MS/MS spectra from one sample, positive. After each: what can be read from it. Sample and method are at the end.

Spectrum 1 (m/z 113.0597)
57.034 103 C3H5O+ (C3H4O lost)
67.055 562 C5H7+ (CH2O2 lost)
69.034 75 C4H5O+ (C2H4O lost)
69.070 106 C5H9+ (CO2 lost)
70.053 121
70.066 60
71.050 999 C4H7O+ (C2H2O lost)
71.941 118
72.081 71
72.938 774
83.061 79
85.065 123 C5H9O+ (CO lost)
90.948 398
95.013 99
95.049 128 C6H7O+ (H2O lost)
95.086 238
108.958 111
113.060 222 precursor
-> Ion C6H9O2+, likely [M+H]+ of C6H8O2; structure open. (p = 0.86). Elutes at 516 s.

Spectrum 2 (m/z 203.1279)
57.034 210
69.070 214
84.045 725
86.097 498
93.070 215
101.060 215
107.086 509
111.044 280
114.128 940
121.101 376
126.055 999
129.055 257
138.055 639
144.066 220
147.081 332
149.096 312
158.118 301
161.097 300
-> Neutral losses: 3 H2O to 149.096. Small ions: 158.118 C8H16NO2+, 144.066 C6H10NO3+, 129.055 C6H9O3+, 101.060 C5H9O2+, 86.097 C5H12N+, 69.070 C5H9+, 57.034 C3H5O+. Possible markers: 86.097 (leucine or isoleucine immonium). Elutes at 516 s.

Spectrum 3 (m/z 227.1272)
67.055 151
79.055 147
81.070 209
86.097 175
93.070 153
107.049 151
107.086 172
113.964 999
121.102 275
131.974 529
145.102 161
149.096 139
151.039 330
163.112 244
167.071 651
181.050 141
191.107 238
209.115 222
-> Neutral losses: 2 H2O to 191.107, CH2O2 + H2O to 163.112, C6H10O4 to 81.070. Small ions: 163.112 C11H15O+, 149.096 C10H13O+, 121.102 C9H13+, 107.086 C8H11+, 107.049 C7H7O+, 93.070 C7H9+, 86.097 C5H12N+, 81.070 C6H9+, 79.055 C6H7+, 67.055 C5H7+. Possible markers: 86.097 (leucine or isoleucine immonium). Elutes at 519 s.

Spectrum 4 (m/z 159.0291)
55.055 150
55.935 91
57.070 227
71.013 92 C3H3O2+ (C3H4O3 lost)
71.049 61 C4H7O+ (C2O4 lost)
76.040 85
83.049 409
85.029 999 C4H5O2+ (C2H2O3 lost)
100.076 90
113.060 91
113.964 158
118.065 234
125.003 68
128.951 86
131.974 154
132.081 82
146.961 72
159.029 267 precursor
-> Tentative composition C6H7O5+. The call may need more than this one scan. (p = 0.83). Elutes at 519 s.

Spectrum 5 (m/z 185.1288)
81.070 46 C6H9+
83.086 98 C6H11+
93.070 46 C7H9+ (C2H8N2O2 lost)
98.060 56 C5H8NO+ (C4H9NO lost)
100.076 71 C5H10NO+ (C4H7NO lost)
107.086 49 C8H11+ (CH6N2O2 lost)
109.065 43 C7H9O+ (C2H8N2O lost)
113.964 86
114.957 48
116.972 83
117.980 172
121.101 54
125.108 251 C7H13N2+ (C2H4O2 lost)
126.092 999 C7H12NO+ (C2H5NO lost)
131.975 46
143.118 144 C7H15N2O+ (C2H2O lost)
153.055 45
185.129 210 precursor
-> Ion C9H17N2O2+, likely [M+H]+ of C9H16N2O2; structure open. (p = 0.81). Elutes at 521 s.
Chance of each structure for C9H16N2O2 [M+H]+: N-[3-(2-oxopyrrolidin-1-yl)propyl]acetamide, CC(=O)NCCCN1CCCC1=O: 0.24 | not listed: 0.76

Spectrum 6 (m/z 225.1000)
69.070 52 C5H9+
81.070 62 C6H9+
91.055 63 C7H7+
95.086 96 C7H11+
105.034 85 C7H5O+
109.102 66
119.086 58
133.101 54
147.044 140
151.039 161
161.096 86
168.077 158
179.107 67
189.091 55
207.100 54
207.137 55
210.075 106
225.099 999 precursor
-> Tentative composition C7H18N2O4P+. This ion alone may not settle the call. (p = 0.81). Elutes at 523 s.

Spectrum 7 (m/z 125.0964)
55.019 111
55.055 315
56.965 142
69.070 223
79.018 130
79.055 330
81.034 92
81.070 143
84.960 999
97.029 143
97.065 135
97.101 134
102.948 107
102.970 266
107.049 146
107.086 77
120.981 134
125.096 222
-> Ion formula C8H13O+; adduct and structure open. Elutes at 525 s.

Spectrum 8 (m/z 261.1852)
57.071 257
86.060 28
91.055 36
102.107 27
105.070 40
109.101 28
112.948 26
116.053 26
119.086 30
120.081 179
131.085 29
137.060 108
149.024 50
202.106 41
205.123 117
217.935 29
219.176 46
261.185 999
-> Neutral losses: C4H8 to 205.123. Small ions: 119.086 C9H11+, 109.101 C8H13+, 105.070 C8H9+, 91.055 C7H7+, 57.071 C4H9+. Elutes at 527 s.

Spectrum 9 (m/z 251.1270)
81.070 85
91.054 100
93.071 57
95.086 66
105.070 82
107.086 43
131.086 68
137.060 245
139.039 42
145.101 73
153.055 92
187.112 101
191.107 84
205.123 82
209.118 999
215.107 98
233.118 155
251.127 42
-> Likely magnesium adduct ion: MgC14H17N3+. (p = 0.52). Elutes at 528 s.

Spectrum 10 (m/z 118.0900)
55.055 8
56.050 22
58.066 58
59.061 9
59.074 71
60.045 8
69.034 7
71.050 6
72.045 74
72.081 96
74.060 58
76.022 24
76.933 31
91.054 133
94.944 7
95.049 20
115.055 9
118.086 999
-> Unknown. Elutes at 529 s.

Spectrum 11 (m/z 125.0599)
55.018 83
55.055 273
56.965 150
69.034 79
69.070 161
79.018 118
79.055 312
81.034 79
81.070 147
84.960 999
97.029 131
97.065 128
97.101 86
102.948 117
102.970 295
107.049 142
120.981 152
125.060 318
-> Ion C7H9O2+, likely [M+H]+ of C7H8O2; structure open. Elutes at 529 s.

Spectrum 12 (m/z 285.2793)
55.055 186 C4H7+
57.071 999 C4H9+
69.071 374 C5H9+
71.086 663 C5H11+
81.070 280 C6H9+
83.086 252 C6H11+
85.101 302 C6H13+
89.060 313
93.070 162 C7H9+
95.086 269 C7H11+
97.065 135 C6H9O+
97.101 145 C7H13+
103.076 195 C5H11O2+
107.086 145 C8H11+
109.101 171 C8H13+
121.101 78 C9H13+
125.096 83 C8H13O+
285.280 342 precursor
-> Likely stearic acid, CCCCCCCCCCCCCCCCCC(=O)O or a close isomer (C18H36O2, [M+H]+). Likely class: Fatty Acyls. (p = 0.81). Elutes at 529 s.
Chance of each structure for C18H36O2 [M+H]+: stearic acid, CCCCCCCCCCCCCCCCCC(=O)O: 0.25 | ethyl hexadecanoate, CCCCCCCCCCCCCCCC(=O)OCC: 0.06 | not listed: 0.69

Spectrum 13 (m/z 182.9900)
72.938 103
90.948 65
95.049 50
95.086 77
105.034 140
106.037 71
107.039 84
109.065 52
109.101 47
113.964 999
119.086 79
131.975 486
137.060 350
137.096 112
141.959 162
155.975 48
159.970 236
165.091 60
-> Likely inorganic or metal-containing ion. A better scan would help confirm this. (p = 0.78). Elutes at 530 s.

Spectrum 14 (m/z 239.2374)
57.070 520 C4H9+
67.055 209 C5H7+
69.070 123 C5H9+
71.086 400 C5H11+
81.070 311 C6H9+
83.086 172 C6H11+
85.101 162 C6H13+
95.086 475 C7H11+
109.101 227 C8H13+
134.097 121
165.070 150
166.078 173
175.148 95
178.078 232
193.102 999
194.105 101
221.117 94
221.154 112
-> Ion formula C16H31O+; adduct and structure open. (p = 0.98). Elutes at 530 s.

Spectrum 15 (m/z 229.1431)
57.070 367 C4H9+
69.070 186 C5H9+
71.086 259 C5H11+
81.070 320 C6H9+
91.054 323 C7H7+
109.101 161 C8H13+
115.964 999
119.086 224 C9H11+
133.101 273 C10H13+ (C2H8O4 lost)
133.974 531
147.117 395 C11H15+ (CH6O4 lost)
151.039 294
165.128 234 C11H17O+ (CH2O2 + H2O lost)
167.070 186 C9H11O3+ (C3H10O lost)
175.112 199 C12H15O+ (3 H2O lost)
181.097 114
193.123 232 C12H17O2+ (2 H2O lost)
229.144 261 precursor
-> Ion C12H21O4+, likely [M+H]+ of C12H20O4; structure open. (p = 0.99). Elutes at 530 s.

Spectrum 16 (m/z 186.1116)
69.070 42 C5H9+
72.937 97
83.086 401 C6H11+
90.948 56
93.070 41 C7H9+ (C2H7NO3 lost)
98.060 64 C5H8NO+ (C4H8O2 lost)
100.076 54 C5H10NO+ (C4H6O2 lost)
107.086 41 C8H11+ (CH5NO3 lost)
111.081 47 C7H11O+ (C2H5NO2 lost)
113.964 197
118.968 49
119.975 110
123.081 47 C8H11O+ (CH5NO2 lost)
125.107 236
126.092 999 C7H12NO+ (C2H4O2 lost)
127.095 144
131.974 103
143.118 116
-> Ion C9H16NO3+, likely [M+H]+ of C9H15NO3; structure open. (p = 0.88). Elutes at 530 s.

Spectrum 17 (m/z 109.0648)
53.039 137 C4H5+ (C3H4O lost)
55.055 68 C4H7+ (C3H2O lost)
67.055 924 C5H7+ (C2H2O lost)
67.935 999
68.935 62
68.943 55
79.054 348 C6H7+ (CH2O lost)
80.058 307
81.034 205 C5H5O+ (C2H4 lost)
81.070 685 C6H9+ (CO lost)
85.007 136
85.946 29
87.004 178
91.054 98 C7H7+ (H2O lost)
94.042 125 C6H6O+•
96.053 64
107.049 64
109.065 786 precursor
-> Ion C7H9O+, likely [M+H]+ of C7H8O; structure open. (p = 0.89). Elutes at 531 s.

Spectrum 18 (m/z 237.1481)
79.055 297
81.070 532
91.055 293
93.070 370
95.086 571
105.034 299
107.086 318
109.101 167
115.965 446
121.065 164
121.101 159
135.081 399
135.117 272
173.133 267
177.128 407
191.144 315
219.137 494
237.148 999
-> Neutral losses: H2O to 219.137, CH2O2 to 191.144, C2H4O2 to 177.128, CH2O2 + H2O to 173.133. Small ions: 173.133 C13H17+, 135.117 C10H15+, 121.101 C9H13+, 109.101 C8H13+, 107.086 C8H11+, 95.086 C7H11+, 93.070 C7H9+, 91.055 C7H7+, 81.070 C6H9+, 79.055 C6H7+. Possible markers: 91.055 (benzyl or tropylium). Elutes at 531 s.

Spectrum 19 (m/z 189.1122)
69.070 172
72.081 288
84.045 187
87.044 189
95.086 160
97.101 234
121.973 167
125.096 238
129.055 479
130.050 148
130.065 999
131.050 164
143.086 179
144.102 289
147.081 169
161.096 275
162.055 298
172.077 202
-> Ion C9H17O4+, likely [M+H]+ of C9H16O4; structure open. Some main peaks are unassigned, so the spectrum may be mixed. Elutes at 533 s.

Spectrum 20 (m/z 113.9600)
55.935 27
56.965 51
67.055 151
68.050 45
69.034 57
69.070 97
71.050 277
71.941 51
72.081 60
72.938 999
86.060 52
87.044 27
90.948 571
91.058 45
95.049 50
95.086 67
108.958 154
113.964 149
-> Likely inorganic or metal-containing ion. A better scan would help confirm this. (p = 0.78). Elutes at 533 s.

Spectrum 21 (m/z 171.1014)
55.018 130 C3H3O+
55.055 999 C4H7+
67.055 183 C5H7+
69.034 130 C4H5O+
69.070 283 C5H9+
72.045 381
79.055 216 C6H7+ (C3H8O3 lost)
81.070 263 C6H9+ (C3H6O3 lost)
83.049 127 C5H7O+ (C4H8O2 lost)
83.086 717 C6H11+ (C3H4O3 lost)
89.071 502
95.013 499
97.065 159 C6H9O+ (C3H6O2 lost)
97.101 938 C7H13+ (C2H2O3 lost)
107.086 307 C8H11+ (CH2O2 + H2O lost)
111.044 180 C6H7O2+ (C3H8O lost)
124.040 172
125.096 290 C8H13O+ (CH2O2 lost)
-> Ion formula C9H15O3+; adduct and structure open. (p = 1.00). Elutes at 533 s.
Chance of each structure: Azelaic acid, O=C(O)CCCCCCCC(=O)O as [M+H-H2O]+: 0.23 | 3-pentan-3-yloxolane-2,5-dione, CCC(CC)C1CC(=O)OC1=O as [M+H]+: 0.04 | not listed: 0.73

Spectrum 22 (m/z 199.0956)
69.070 194 C5H9+
74.097 533
79.055 132 C6H7+
81.070 141 C6H9+
83.086 158 C6H11+
93.070 289 C7H9+
95.049 326 C6H7O+
100.076 235
107.086 168 C8H11+ (C2H4O4 lost)
123.044 228 C7H7O2+ (C3H8O2 lost)
125.096 121 C8H13O+ (C2H2O3 lost)
135.081 421 C9H11O+ (CH2O2 + H2O lost)
135.117 123
140.047 999 C7H8O3+•
153.091 287 C9H13O2+ (CH2O2 lost)
155.071 327 C8H11O3+ (C2H4O lost)
163.076 211 C10H11O2+ (2 H2O lost)
181.086 206 C10H13O3+ (H2O lost)
-> Ion C10H15O4+, likely [M+H]+ of C10H14O4; structure open. (p = 0.80). Elutes at 534 s.

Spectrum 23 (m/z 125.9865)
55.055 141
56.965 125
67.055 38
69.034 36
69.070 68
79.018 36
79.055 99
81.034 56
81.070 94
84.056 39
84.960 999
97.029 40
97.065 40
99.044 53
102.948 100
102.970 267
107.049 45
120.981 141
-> Likely inorganic or metal-containing ion. A better scan would help confirm this. (p = 0.78). Elutes at 535 s.

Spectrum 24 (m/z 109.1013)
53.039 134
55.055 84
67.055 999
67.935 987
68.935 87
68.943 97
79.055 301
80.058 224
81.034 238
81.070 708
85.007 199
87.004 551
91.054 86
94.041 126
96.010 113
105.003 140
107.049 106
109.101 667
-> Ion formula C8H13+; adduct and structure open. Elutes at 537 s.

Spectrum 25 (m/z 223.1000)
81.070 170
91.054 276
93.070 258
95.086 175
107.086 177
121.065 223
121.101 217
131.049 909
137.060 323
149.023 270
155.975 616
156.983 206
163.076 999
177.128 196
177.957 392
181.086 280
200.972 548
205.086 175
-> Small ions: 121.101 C9H13+, 107.086 C8H11+, 95.086 C7H11+, 93.070 C7H9+, 91.054 C7H7+, 81.070 C6H9+. Possible markers: 91.054 (benzyl or tropylium). Elutes at 537 s.

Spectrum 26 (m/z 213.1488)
69.070 310 C5H9+
79.054 279 C6H7+
81.070 315 C6H9+
83.086 263 C6H11+
88.076 442
93.070 349 C7H9+
95.085 282 C7H11+
107.086 370 C8H11+
121.101 246 C9H13+ (C3H8O3 lost)
135.117 419 C10H15+ (C2H6O3 lost)
149.096 331 C10H13O+ (C2H8O2 lost)
149.133 210 C11H17+ (CH2O2 + H2O lost)
153.055 999
153.091 238 C9H13O2+ (C3H8O lost)
167.070 379
177.091 200
185.104 278
195.139 213 C12H19O2+ (H2O lost)
-> Ion formula C12H21O3+; adduct and structure open. A better scan would help confirm this. (p = 0.98). Elutes at 537 s.

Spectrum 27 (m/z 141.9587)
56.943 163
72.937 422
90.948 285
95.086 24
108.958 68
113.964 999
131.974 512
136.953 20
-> Likely inorganic or metal-containing ion. (p = 0.80). Elutes at 538 s.

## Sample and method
Sample origin: Homo sapiens
MS platform: Q Exactive
Preparation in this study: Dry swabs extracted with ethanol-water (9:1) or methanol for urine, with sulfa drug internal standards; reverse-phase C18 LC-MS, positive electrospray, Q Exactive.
Method: C18 positive ESI, Q Exactive
Extract: methanol
Material: urine
Clinical group: healthy
Project: Amerindians UrbanizationGradient
